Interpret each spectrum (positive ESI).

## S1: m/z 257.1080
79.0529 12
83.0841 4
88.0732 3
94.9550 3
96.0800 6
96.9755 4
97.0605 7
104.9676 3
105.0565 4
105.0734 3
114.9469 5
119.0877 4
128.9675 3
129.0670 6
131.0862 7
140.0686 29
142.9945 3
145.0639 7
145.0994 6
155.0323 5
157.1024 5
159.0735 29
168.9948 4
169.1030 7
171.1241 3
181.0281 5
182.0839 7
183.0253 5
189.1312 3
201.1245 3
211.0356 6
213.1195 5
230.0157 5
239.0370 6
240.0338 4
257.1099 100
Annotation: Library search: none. No confident formula. Neutral losses: CO2 to 213.1195. RT 115 s.

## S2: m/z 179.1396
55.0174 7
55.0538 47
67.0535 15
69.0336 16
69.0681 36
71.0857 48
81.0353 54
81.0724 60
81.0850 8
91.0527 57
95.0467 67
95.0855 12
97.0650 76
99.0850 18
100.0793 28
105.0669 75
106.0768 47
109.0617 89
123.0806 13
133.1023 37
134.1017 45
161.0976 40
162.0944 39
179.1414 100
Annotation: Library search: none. No confident formula. By mass alone: 71.0857 C5H11+, 69.0681 C5H9+, 55.0538 C4H7+. RT 140 s.

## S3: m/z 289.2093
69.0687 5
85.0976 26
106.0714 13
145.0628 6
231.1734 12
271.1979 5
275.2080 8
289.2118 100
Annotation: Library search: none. No confident formula. Neutral losses: H2O to 271.1979. By mass alone: 69.0687 C5H9+. RT 158 s.

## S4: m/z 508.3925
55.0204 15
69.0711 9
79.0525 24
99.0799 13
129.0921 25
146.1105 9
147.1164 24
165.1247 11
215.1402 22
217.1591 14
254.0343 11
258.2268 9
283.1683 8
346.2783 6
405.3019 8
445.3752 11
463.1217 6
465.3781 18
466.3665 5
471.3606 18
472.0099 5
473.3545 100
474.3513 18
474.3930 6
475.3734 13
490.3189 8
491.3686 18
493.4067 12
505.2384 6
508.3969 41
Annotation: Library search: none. No confident formula. Neutral losses: NH3 to 491.3686, H2O + NH3 to 473.3545. By mass alone: 129.0921 C7H13O2+, 69.0711 C5H9+. RT 171 s.

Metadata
Organism: Antarctic bacteria
MS platform: Agilent QTOF
Study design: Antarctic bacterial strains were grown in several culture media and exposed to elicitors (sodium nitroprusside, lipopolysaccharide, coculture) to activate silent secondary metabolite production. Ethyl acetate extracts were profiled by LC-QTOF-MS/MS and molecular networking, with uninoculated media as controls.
This injection: medium: SCA; treatment: sodium nitroprusside (SNP)
Data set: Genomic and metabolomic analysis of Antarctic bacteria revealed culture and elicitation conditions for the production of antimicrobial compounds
Keywords: Metabolome, Antarctic, Bacteria
